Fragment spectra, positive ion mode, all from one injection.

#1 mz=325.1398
High [>33%]: m/z 325.1395 [C15H21N2O6+ precursor]
Mid [8-33%]: m/z 307.1289 [C15H19N2O5+]
Low [<8%]: m/z 95.0497 [C6H7O+] 122.0715 124.0758 [C7H10NO+] 178.0865 [C10H12NO2+] 218.2562 221.1286 [C12H17N2O2+] 236.1275 237.0903 247.1083 [C13H15N2O3+] 251.1051 261.1230 262.1075 [C14H16NO4+] 263.1387 265.0854 265.1187 [C13H17N2O4+] 275.1033 [C14H15N2O4+] 279.1004 279.1350 [C14H19N2O4+] 280.1178 281.1145 [C13H17N2O5+] 289.1182 [C15H17N2O4+] 293.1132 [C14H17N2O5+] 297.1122 303.3316 307.0946 307.1657
-> Best ion formula, uncertain: C15H21N2O6+. Confidence 0.81. tR 3.9 min.

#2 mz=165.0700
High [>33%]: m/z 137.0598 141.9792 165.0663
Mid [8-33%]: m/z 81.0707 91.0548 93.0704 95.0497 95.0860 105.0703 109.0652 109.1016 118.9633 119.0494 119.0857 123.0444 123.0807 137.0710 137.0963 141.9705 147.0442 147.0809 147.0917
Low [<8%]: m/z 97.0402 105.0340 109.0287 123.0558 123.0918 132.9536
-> Low-mass fragments fit 91.0548 C7H7+. tR 3.9 min.

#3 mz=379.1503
High [>33%]: m/z 379.1509 [C18H23N2O7+ precursor]
Mid [8-33%]: m/z 361.1064 361.1393 [C18H21N2O6+]
Low [<8%]: m/z 175.0756 [C11H11O2+] 187.0764 [C12H11O2+] 189.0553 [C11H9O3+] 201.0910 [C13H13O2+] 220.8734 237.0871 [C11H13N2O4+] 256.0976 [C15H14NO3+] 273.0884 [C14H13N2O4+] 273.1239 [C15H17N2O3+] 287.0905 301.1195 [C16H17N2O4+] 303.3348 305.1167 315.0840 315.1342 [C17H19N2O4+] 316.1176 317.1506 [C17H21N2O4+] 319.1295 [C16H19N2O5+] 333.0938 333.1119 333.1448 [C17H21N2O5+] 335.1653 343.1303 [C18H19N2O5+] 347.1243 [C17H19N2O6+] 361.1778
-> Best ion formula, uncertain: C18H23N2O7+. Confidence 0.70. tR 3.9 min.

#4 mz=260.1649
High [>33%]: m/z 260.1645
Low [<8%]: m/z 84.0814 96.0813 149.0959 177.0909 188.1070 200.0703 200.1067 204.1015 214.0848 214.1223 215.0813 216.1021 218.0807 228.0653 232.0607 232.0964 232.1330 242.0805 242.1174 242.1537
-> Formula candidates: C16H22NO2+, score 0.76. The first would be C16H21NO2 as [M+H]+. Assuming C16H22NO2+: assigned ions: 232.1330 C14H18NO2+, 216.1021 C13H14NO2+, 188.1070 C12H14NO+, 177.0909 C11H13O2+, 149.0959 C10H13O+, 96.0813 C6H10N+, 84.0814 C5H10N+. tR 3.9 min.

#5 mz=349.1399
High [>33%]: m/z 349.1403 [C17H21N2O6+ precursor]
Mid [8-33%]: m/z 331.1298 [C17H19N2O5+]
Low [<8%]: m/z 173.0963 [C12H13O+] 175.0753 [C11H11O2+] 187.0756 [C12H11O2+] 205.0974 [C11H13N2O2+] 213.0910 [C14H13O2+] 231.1016 [C14H15O3+] 232.0973 [C13H14NO3+] 257.1167 259.0959 260.0923 [C14H14NO4+] 261.1121 [C15H17O4+] 271.1095 [C15H15N2O3+] 275.1039 [C14H15N2O4+] 275.1396 [C15H19N2O3+] 287.1407 [C16H19N2O3+] 289.1194 [C15H17N2O4+] 303.0984 [C15H15N2O5+] 303.1360 [C16H19N2O4+] 303.3324 304.1179 [C16H18NO5+] 305.1507 [C16H21N2O4+] 317.1138 [C16H17N2O5+] 321.1450 [C16H21N2O5+] 331.0937 331.1639 332.1132 [C17H18NO6+]
-> Best ion formula, uncertain: C17H21N2O6+. A better scan would help confirm this. Confidence 0.87. tR 3.9 min.

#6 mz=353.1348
High [>33%]: m/z 353.1357 [C16H21N2O7+ precursor]
Mid [8-33%]: m/z 321.1084 [C15H17N2O6+] 335.1256 [C16H19N2O6+] 335.1579
Low [<8%]: m/z 182.0812 [C9H12NO3+] 219.0324 246.1122 265.1197 [C13H17N2O4+] 275.1032 [C14H15N2O4+] 279.1011 279.1360 [C14H19N2O4+] 289.1191 [C15H17N2O4+] 291.1352 [C15H19N2O4+] 292.1180 [C15H18NO5+] 293.0811 293.1148 [C14H17N2O5+] 293.1501 303.0987 [C15H15N2O5+] 303.3380 307.0956 307.1308 [C15H19N2O5+] 307.1649 308.1137 [C15H18NO6+] 317.1146 [C16H17N2O5+] 321.1450 325.1880 335.0902 336.1082 [C16H18NO7+]
-> Best ion formula, uncertain: C16H21N2O7+. A better scan would help confirm this. Confidence 0.88. tR 3.9 min.

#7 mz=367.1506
High [>33%]: m/z 367.1513 [C17H23N2O7+ precursor]
Mid [8-33%]: m/z 349.1397 [C17H21N2O6+]
Low [<8%]: m/z 149.0598 [C9H9O2+] 206.1052 [C11H14N2O2+•] 215.1072 [C14H15O2+] 220.0968 [C12H14NO3+] 229.0865 [C14H13O3+] 231.1016 [C14H15O3+] 234.1128 [C13H16NO3+] 275.1044 [C14H15N2O4+] 277.1559 [C15H21N2O3+] 289.1186 [C15H17N2O4+] 290.1025 [C15H16NO5+] 293.1158 303.1004 303.1347 [C16H19N2O4+] 303.3440 304.1178 305.1145 [C15H17N2O5+] 307.1296 [C15H19N2O5+] 321.1099 [C15H17N2O6+] 321.1455 [C16H21N2O5+] 331.0935 331.1295 [C17H19N2O5+] 335.1249 [C16H19N2O6+] 349.1071 349.1773 350.1250 [C17H20NO7+]
-> Best ion formula, uncertain: C17H23N2O7+. A better scan would help confirm this. Confidence 0.82. tR 4.0 min.

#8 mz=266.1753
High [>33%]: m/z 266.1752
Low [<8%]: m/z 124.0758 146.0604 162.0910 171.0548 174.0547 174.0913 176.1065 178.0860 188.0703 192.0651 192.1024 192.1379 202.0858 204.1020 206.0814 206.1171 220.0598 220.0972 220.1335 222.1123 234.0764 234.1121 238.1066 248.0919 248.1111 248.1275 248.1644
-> Best ion formula, uncertain: C15H24NO3+. Another ion of the same compound would help confirm this. tR 4.0 min.

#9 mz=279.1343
High [>33%]: m/z 279.1335 [C14H19N2O4+ precursor]
Mid [8-33%]: m/z 261.1237 [C14H17N2O3+]
Low [<8%]: m/z 163.0870 [C9H11N2O+] 173.0958 [C12H13O+] 187.0750 [C12H11O2+] 191.0705 [C11H11O3+] 193.0973 [C10H13N2O2+] 205.0859 [C12H13O3+] 205.0970 [C11H13N2O2+] 217.1339 [C13H17N2O+] 219.0566 219.1010 219.1124 233.0800 233.0933 [C12H13N2O3+] 233.1168 233.1281 234.1130 [C13H16NO3+] 235.1077 [C12H15N2O3+] 235.1439 [C13H19N2O2+] 237.1240 [C12H17N2O3+] 247.0705 247.1071 251.1041 [C12H15N2O4+] 251.1389 [C13H19N2O3+] 261.0884 262.1067 262.1432
-> Best ion formula, uncertain: C14H19N2O4+. Confidence 0.90. tR 4.0 min.

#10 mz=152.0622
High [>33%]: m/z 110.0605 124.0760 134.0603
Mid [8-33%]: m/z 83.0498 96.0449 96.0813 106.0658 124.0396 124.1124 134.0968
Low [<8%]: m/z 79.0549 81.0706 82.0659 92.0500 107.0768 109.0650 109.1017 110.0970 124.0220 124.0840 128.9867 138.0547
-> No confident match or formula. tR 4.0 min.

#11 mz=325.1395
High [>33%]: m/z 325.1403 [C15H21N2O6+ precursor]
Mid [8-33%]: m/z 307.1290 [C15H19N2O5+]
Low [<8%]: m/z 124.0760 [C7H10NO+] 221.1287 [C12H17N2O2+] 233.0932 [C12H13N2O3+] 235.1108 237.0894 238.1074 [C12H16NO4+] 247.1078 [C13H15N2O3+] 251.1062 253.0863 263.1398 [C14H19N2O3+] 265.0853 265.1192 [C13H17N2O4+] 275.1028 [C14H15N2O4+] 279.0669 279.1009 279.1341 [C14H19N2O4+] 280.1178 [C14H18NO5+] 281.1144 [C13H17N2O5+] 289.1185 [C15H17N2O4+] 293.1134 [C14H17N2O5+] 297.0754 297.1122 303.3344 307.0944 307.1663 308.1125
-> C15H21N2O6+; most likely C15H20N2O6 as [M+H]+. No structure assigned. Confidence 0.77. tR 4.0 min.

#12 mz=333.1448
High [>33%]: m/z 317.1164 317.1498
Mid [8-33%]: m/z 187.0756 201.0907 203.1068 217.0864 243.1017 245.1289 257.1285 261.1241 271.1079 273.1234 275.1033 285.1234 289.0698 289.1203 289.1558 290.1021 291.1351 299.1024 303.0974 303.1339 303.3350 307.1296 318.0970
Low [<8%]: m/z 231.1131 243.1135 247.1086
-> Ion formula C17H21N2O5+; adduct and structure open. A better scan would help confirm this. tR 4.0 min.

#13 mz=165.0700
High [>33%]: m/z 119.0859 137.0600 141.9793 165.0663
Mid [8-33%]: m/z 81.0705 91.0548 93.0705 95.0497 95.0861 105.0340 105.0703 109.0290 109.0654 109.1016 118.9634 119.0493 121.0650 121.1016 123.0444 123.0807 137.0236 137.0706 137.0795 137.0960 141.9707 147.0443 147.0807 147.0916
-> Low-mass fragments fit 91.0548 C7H7+. tR 4.0 min.

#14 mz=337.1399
High [>33%]: m/z 337.1400 [C16H21N2O6+ precursor]
Mid [8-33%]: m/z 319.1298 [C16H19N2O5+]
Low [<8%]: m/z 175.0755 [C11H11O2+] 180.1021 [C10H14NO2+] 217.0863 [C13H13O3+] 231.1019 [C14H15O3+] 246.0767 [C13H12NO4+] 248.1283 [C14H18NO3+] 261.1237 [C14H17N2O3+] 263.1041 [C13H15N2O4+] 263.1392 [C14H19N2O3+] 273.1240 [C15H17N2O3+] 274.1077 [C15H16NO4+] 275.1392 [C15H19N2O3+] 277.1181 287.1028 [C15H15N2O4+] 291.0995 [C14H15N2O5+] 291.1357 [C15H19N2O4+] 292.1177 293.1495 [C15H21N2O4+] 301.1190 [C16H17N2O4+] 303.3281 305.1136 [C15H17N2O5+] 309.1111 309.1458 [C15H21N2O5+] 319.0953 319.1630 320.1139 [C16H18NO6+]
-> Best ion formula, uncertain: C16H21N2O6+. Confidence 0.81. tR 4.0 min.

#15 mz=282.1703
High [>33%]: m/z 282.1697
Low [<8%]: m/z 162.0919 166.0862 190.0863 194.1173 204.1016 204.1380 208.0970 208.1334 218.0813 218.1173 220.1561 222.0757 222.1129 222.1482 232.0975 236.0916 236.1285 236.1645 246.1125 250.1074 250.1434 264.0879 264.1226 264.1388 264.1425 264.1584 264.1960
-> C15H24NO4+; most likely C15H23NO4 as [M+H]+. No structure assigned. tR 4.0 min.

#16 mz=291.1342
High [>33%]: m/z 291.1340 [C15H19N2O4+ precursor]
Mid [8-33%]: m/z 166.1229 [C10H16NO+] 259.1075 273.1241 [C15H17N2O3+]
Low [<8%]: m/z 126.0552 [C6H8NO2+] 189.0909 [C12H13O2+] 203.0698 203.1057 217.0857 [C13H13O3+] 217.0970 [C12H13N2O2+] 219.2171 229.1337 [C14H17N2O+] 231.0646 231.1127 [C13H15N2O2+] 241.0970 [C14H13N2O2+] 245.0805 245.0927 [C13H13N2O3+] 245.1166 245.1286 [C14H17N2O2+] 246.1122 247.1082 [C13H15N2O3+] 247.1442 [C14H19N2O2+] 249.1237 [C13H17N2O3+] 263.1037 [C13H15N2O4+] 263.1391 [C14H19N2O3+] 273.0885 273.1596 274.1439
-> Ion formula C15H19N2O4+; adduct and structure open. Confidence 0.99. tR 4.1 min.

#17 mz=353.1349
High [>33%]: m/z 353.1348 [C16H21N2O7+ precursor]
Mid [8-33%]: m/z 335.1244 [C16H19N2O6+]
Low [<8%]: m/z 136.0759 [C8H10NO+] 246.1125 [C14H16NO3+] 265.0854 265.1205 275.1037 [C14H15N2O4+] 279.1003 279.1347 [C14H19N2O4+] 289.1205 290.1025 [C15H16NO5+] 292.1176 293.1141 [C14H17N2O5+] 293.1499 303.1350 303.3394 307.0965 307.1299 [C15H19N2O5+] 308.1119 309.1447 [C15H21N2O5+] 317.1159 321.1090 [C15H17N2O6+] 321.1449 325.1095 325.1870 335.0887 335.1586 336.1434
-> Best ion formula, uncertain: C16H21N2O7+. A better scan would help confirm this. Confidence 0.89. tR 4.1 min.

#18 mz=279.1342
High [>33%]: m/z 279.1336 [C14H19N2O4+ precursor]
Mid [8-33%]: m/z 261.1237 [C14H17N2O3+]
Low [<8%]: m/z 124.0757 [C7H10NO+] 173.0962 190.1231 [C12H16NO+] 205.0856 205.0974 [C11H13N2O2+] 216.1014 217.0970 [C12H13N2O2+] 217.1339 [C13H17N2O+] 219.0561 219.0762 [C11H11N2O3+] 219.1013 219.1124 233.0799 233.0926 [C12H13N2O3+] 233.1164 233.1283 [C13H17N2O2+] 234.1121 235.1437 243.1125 247.1075 251.1052 251.1387 261.0892 261.1579 262.1067 262.1431
-> Best ion formula, uncertain: C14H19N2O4+. Confidence 0.90. tR 4.1 min.

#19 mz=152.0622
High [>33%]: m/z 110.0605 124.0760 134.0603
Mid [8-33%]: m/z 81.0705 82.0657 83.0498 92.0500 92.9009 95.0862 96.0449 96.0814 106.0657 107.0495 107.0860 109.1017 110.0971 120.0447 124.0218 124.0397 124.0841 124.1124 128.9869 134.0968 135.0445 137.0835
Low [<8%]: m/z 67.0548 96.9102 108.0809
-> Unknown. tR 4.1 min.

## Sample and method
Listed for the study as a whole: Synechococcus, environmental samples
Mass spectrometer: Orbitrap QExactive HF
Preparation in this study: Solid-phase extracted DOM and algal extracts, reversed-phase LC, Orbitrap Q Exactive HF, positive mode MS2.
Material: marine DOM
Dataset: DOM Interlab-LCMS 2021 - lab15
Keywords: DOM, Interlab Study
Repository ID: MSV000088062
